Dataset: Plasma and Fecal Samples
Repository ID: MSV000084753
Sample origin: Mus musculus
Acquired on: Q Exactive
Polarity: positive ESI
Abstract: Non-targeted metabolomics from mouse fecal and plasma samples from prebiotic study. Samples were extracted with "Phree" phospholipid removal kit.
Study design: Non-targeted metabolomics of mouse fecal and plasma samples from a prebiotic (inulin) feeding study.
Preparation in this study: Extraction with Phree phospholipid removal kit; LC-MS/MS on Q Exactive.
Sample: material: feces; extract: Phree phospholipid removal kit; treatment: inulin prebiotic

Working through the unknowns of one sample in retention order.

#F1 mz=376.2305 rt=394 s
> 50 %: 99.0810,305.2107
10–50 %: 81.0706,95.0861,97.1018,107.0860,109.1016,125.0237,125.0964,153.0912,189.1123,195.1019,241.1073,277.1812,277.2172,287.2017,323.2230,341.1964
Small ions: 109.1016 C8H13+, 107.0860 C8H11+, 99.0810 C6H11O+, 97.1018 C7H13+, 95.0861 C7H11+, 81.0706 C6H9+.

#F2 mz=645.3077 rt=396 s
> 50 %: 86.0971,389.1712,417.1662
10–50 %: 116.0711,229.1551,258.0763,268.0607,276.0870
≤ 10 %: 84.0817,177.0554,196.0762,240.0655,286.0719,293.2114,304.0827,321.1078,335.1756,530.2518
Small ions: 116.0711 C5H10NO2+, 86.0971 C5H12N+.

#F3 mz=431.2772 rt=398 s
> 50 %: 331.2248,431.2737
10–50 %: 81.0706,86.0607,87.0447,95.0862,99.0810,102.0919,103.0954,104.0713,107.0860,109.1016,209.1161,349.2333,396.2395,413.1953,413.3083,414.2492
Likely formula C24H40O5 ([M+Na]+, ion C24H40NaO5+). Class: Steroids and steroid derivatives. A better scan would help confirm this.
Candidates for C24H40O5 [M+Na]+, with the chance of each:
cholic acid, CC(CCC(=O)O)C1CCC2C3C(O)CC4CC(O)CCC4(C)C3CC(O)C12C: 18%
CC(C(=O)OCCO)C1CCC2C3C(O)CC4CC(O)CCC4(C)C3CCC12C: 4%
3alpha,11beta,12beta-Trihydroxy-5beta-cholan-24-oic Acid, CC(CCC(=O)O)C1CCC2C3CCC4CC(O)CCC4(C)C3C(O)C(O)C12C: 3%
6a,12a-Dihydroxylithocholic acid, CC(CCC(=O)O)C1CCC2C3CC(O)C4CC(O)CCC4(C)C3CC(O)C12C: 3%
1,3,12-Trihydroxycholan-24-oic acid, CC(CCC(=O)O)C1CCC2C3CCC4CC(O)CC(O)C4(C)C3CC(O)C12C: 3%
none of these: 69%
Assigned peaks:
431.2737 C24H40NaO5+ precursor
331.2248 C19H32NaO3+
209.1161 C10H18NaO3+
109.1016 C8H13+
107.0860 C8H11+
99.0810 C6H11O+
95.0862 C7H11+
87.0447 C4H7O2+
81.0706 C6H9+

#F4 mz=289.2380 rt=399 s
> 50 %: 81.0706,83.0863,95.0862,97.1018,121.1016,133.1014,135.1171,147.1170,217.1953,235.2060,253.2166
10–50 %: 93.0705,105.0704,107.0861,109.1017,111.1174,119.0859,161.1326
Likely formula C16H32O4 ([M+H]+, ion C16H33O4+). Class: Fatty Acyls.
Candidates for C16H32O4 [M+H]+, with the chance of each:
10,16-dihydroxyhexadecanoic acid, O=C(O)CCCCCCCCC(O)CCCCCCO: 13%
9,16-dihydroxy-palmitic acid, O=C(O)CCCCCCCC(O)CCCCCCCO: 5%
11,16-dihydroxyhexadecanoic acid, O=C(O)CCCCCCCCCC(O)CCCCCO: 3%
none of these: 79%
Assigned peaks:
253.2166 C16H29O2+ loss of 2 H2O
235.2060 C16H27O+ loss of 3 H2O
217.1953 C16H25+ loss of H8O4
147.1170 C11H15+
135.1171 C10H15+
133.1014 C10H13+
121.1016 C9H13+
119.0859 C9H11+
111.1174 C8H15+
109.1017 C8H13+
107.0861 C8H11+
105.0704 C8H9+
97.1018 C7H13+
95.0862 C7H11+
93.0705 C7H9+
83.0863 C6H11+
81.0706 C6H9+

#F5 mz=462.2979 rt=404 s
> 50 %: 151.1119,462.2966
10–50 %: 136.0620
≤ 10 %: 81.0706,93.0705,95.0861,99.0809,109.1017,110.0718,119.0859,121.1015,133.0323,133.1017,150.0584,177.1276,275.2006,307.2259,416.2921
Precursor loses CH2O2 to 416.2921. Small ions: 133.1017 C10H13+, 121.1015 C9H13+, 119.0859 C9H11+, 109.1017 C8H13+, 99.0809 C6H11O+, 95.0861 C7H11+, 93.0705 C7H9+, 81.0706 C6H9+.

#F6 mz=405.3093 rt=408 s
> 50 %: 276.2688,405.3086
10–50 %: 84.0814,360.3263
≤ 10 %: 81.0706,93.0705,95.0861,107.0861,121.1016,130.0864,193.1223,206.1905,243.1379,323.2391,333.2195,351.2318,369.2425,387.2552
Likely formula C22H42N2O3 ([M+Na]+, ion C22H42N2NaO3+). Another ion of the same compound would help confirm this.
Assigned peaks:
405.3086 C22H42N2NaO3+ precursor
276.2688 C19H34N+
206.1905 C14H24N+
130.0864 C6H12NO2+
121.1016 C9H13+
107.0861 C8H11+
95.0861 C7H11+
84.0814 C5H10N+
81.0706 C6H9+

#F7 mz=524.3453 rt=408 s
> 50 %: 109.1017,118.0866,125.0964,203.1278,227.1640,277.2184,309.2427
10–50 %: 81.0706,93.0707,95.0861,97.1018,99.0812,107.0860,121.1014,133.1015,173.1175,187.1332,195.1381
Formula candidates: C25H50NO10+ 0.24. Small ions: 133.1015 C10H13+, 121.1014 C9H13+, 118.0866 C5H12NO2+, 109.1017 C8H13+, 107.0860 C8H11+, 99.0812 C6H11O+, 97.1018 C7H13+, 95.0861 C7H11+, 93.0707 C7H9+, 81.0706 C6H9+.

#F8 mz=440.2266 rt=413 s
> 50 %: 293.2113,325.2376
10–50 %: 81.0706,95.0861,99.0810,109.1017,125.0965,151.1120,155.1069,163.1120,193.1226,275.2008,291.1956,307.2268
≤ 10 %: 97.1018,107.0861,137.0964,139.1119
Formula candidates: C22H34NO8+ 0.28. Small ions: 109.1017 C8H13+, 107.0861 C8H11+, 99.0810 C6H11O+, 97.1018 C7H13+, 95.0861 C7H11+, 81.0706 C6H9+.

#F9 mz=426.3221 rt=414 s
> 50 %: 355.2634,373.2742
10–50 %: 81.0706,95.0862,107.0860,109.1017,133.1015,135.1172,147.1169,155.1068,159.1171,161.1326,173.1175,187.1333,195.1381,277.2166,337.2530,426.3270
[M+NH4]+ of C24H40O5; probably Muricholic acid, CC(CCC(=O)O)C1CCC2C3C(O)C(O)C4CC(O)CCC4(C)C3CCC12C or a near isomer. Class: Steroids and steroid derivatives.
Candidates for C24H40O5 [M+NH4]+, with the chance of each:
Muricholic acid, CC(CCC(=O)O)C1CCC2C3C(O)C(O)C4CC(O)CCC4(C)C3CCC12C: 34%
3beta,5alpha,6beta-Trihydroxycholan-24-oic Acid, CC(CCC(=O)O)C1CCC2C3CC(O)C4(O)CC(O)CCC4(C)C3CCC12C: 8%
3a,4b,7a-trihydroxy-5b-cholanoic acid, CC(CCC(=O)O)C1CCC2C3C(O)CC4C(O)C(O)CCC4(C)C3CCC12C: 7%
CC(CCC(=O)O)C1CCC2C3C(O)CC4CC(O)CCC4(C)C3C(O)CC12C: 5%
6a,12a-Dihydroxylithocholic acid, CC(CCC(=O)O)C1CCC2C3CC(O)C4CC(O)CCC4(C)C3CC(O)C12C: 5%
none of these: 41%
Assigned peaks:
426.3270 C24H44NO5+ precursor
373.2742 C24H37O3+ loss of 2 H2O + NH3
355.2634 C24H35O2+ loss of H9NO3
337.2530 C24H33O+ loss of H11NO4
277.2166 C18H29O2+
195.1381 C12H19O2+
187.1333 C10H19O3+
173.1175 C9H17O3+
161.1326 C12H17+
159.1171 C12H15+
155.1068 C9H15O2+
147.1169 C11H15+
135.1172 C10H15+
133.1015 C10H13+
109.1017 C8H13+
107.0860 C8H11+
95.0862 C7H11+
81.0706 C6H9+

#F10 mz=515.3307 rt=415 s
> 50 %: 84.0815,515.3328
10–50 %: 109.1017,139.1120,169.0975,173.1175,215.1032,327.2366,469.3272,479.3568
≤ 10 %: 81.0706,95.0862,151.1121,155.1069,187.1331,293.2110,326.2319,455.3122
Formula candidates: C26H47N2O8+ 0.20. Precursor loses HCl to 479.3568, CH2O2 to 469.3272. Small ions: 109.1017 C8H13+, 84.0815 C5H10N+, 81.0706 C6H9+.

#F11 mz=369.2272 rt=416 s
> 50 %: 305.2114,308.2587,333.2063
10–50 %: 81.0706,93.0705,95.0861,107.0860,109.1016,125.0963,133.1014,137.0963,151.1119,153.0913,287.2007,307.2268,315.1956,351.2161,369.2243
Likely formula C20H32O6 ([M+H]+, ion C20H33O6+).
Assigned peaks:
369.2243 C20H33O6+ precursor
351.2161 C20H31O5+ loss of H2O
333.2063 C20H29O4+ loss of 2 H2O
315.1956 C20H27O3+ loss of 3 H2O
307.2268 C19H31O3+ loss of CH2O3
305.2114 C19H29O3+ loss of CH2O2 + H2O
287.2007 C19H27O2+ loss of CH6O4
153.0913 C9H13O2+
151.1119 C10H15O+
137.0963 C9H13O+
133.1014 C10H13+
125.0963 C8H13O+
109.1016 C8H13+
107.0860 C8H11+
95.0861 C7H11+
93.0705 C7H9+
81.0706 C6H9+

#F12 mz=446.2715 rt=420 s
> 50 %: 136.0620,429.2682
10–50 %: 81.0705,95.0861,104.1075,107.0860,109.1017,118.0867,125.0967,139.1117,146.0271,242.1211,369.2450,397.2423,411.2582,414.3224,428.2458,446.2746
Small ions: 125.0967 C8H13O+, 118.0867 C5H12NO2+, 109.1017 C8H13+, 107.0860 C8H11+, 104.1075 C5H14NO+, 95.0861 C7H11+, 81.0705 C6H9+.

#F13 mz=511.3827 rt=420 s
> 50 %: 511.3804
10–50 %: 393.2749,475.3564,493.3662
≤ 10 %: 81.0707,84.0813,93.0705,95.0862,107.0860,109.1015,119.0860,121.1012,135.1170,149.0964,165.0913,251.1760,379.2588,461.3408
Small ions: 135.1170 C10H15+, 121.1012 C9H13+, 119.0860 C9H11+, 109.1015 C8H13+, 107.0860 C8H11+, 95.0862 C7H11+, 93.0705 C7H9+, 84.0813 C5H10N+, 81.0707 C6H9+.

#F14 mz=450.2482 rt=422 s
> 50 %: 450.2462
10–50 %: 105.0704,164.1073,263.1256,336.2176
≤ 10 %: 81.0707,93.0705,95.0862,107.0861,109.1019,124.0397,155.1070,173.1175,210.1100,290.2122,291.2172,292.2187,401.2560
Tentative composition C22H37NNaO7+. Another ion of the same compound would help confirm this.
Assigned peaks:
450.2462 C22H37NNaO7+ precursor
401.2560 C21H37O7+ loss of CNNa
336.2176 C19H30NO4+
291.2172 C15H31O5+
290.2122 C18H28NO2+
263.1256 C13H20NaO4+
210.1100 C9H17NNaO3+
173.1175 C9H17O3+
164.1073 C10H14NO+
155.1070 C9H15O2+
124.0397 C6H6NO2+
109.1019 C8H13+
107.0861 C8H11+
105.0704 C8H9+
95.0862 C7H11+
93.0705 C7H9+
81.0707 C6H9+

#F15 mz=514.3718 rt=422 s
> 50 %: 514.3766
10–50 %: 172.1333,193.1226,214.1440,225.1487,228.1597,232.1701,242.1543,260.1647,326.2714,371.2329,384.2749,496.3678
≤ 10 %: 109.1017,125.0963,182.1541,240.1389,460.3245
Formula candidates: C28H52NO7+ 0.28. Small ions: 109.1017 C8H13+.
